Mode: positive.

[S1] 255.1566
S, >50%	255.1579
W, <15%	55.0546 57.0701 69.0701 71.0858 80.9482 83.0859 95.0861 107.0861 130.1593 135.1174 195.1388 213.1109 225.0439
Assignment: Neutral losses: C3H6 to 213.1109. Ion formula probably C12H24NaO4+. Another ion of the same compound would help confirm this. (p = 0.85) The spectrum may be mixed. Retention 9.8 min. Collision energy 35.

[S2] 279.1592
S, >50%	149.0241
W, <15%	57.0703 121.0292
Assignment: Main product ions: 149.0241 C8H5O3+, 121.0292 C7H5O2+, 57.0703 C4H9+. Likely Dibutyl phthalate, CCCCOC(=O)c1ccccc1C(=O)OCCCC or a close isomer (C16H22O4, [M+H]+). Likely class: Benzene and substituted derivatives. (p = 0.82). Retention 9.8 min. Collision energy 35.
Chance of each structure for C16H22O4 [M+H]+: Dibutyl phthalate, CCCCOC(=O)c1ccccc1C(=O)OCCCC: 0.82; Diisobutyl phthalate, CC(C)COC(=O)c1ccccc1C(=O)OCC(C)C: 0.06; other: 0.12

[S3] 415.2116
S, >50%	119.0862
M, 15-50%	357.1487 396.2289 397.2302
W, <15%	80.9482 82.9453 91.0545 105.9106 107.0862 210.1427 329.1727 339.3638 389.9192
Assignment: Ion formula probably C24H31O6+. (p = 0.70). Retention 9.8 min. Collision energy 35.
Chance of each structure: Schizandrin, COc1cc2c(c(OC)c1OC)-c1c(cc(OC)c(OC)c1OC)CC(C)(O)C(C)C2 as [M+H-H2O]+: 0.23; CCc1ccc(C2OC3COC(c4ccc(CC)cc4)OC3C(C(O)CO)O2)cc1 as [M+H]+: 0.04; Dimethyldibenzylidene sorbitol, Cc1ccc(C2OC3COC(c4ccc(C)c(C)c4)OC3C(C(O)CO)O2)cc1C as [M+H]+: 0.04; other: 0.69

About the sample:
Organism: Vibrio cholerae
MS platform: Thermo Fusion Orbitrap
Sample metadata: strain: N16961 background; genotype: wild type; method: rp pos; material: bacterial cells; sample source: Bacterial origin
Study: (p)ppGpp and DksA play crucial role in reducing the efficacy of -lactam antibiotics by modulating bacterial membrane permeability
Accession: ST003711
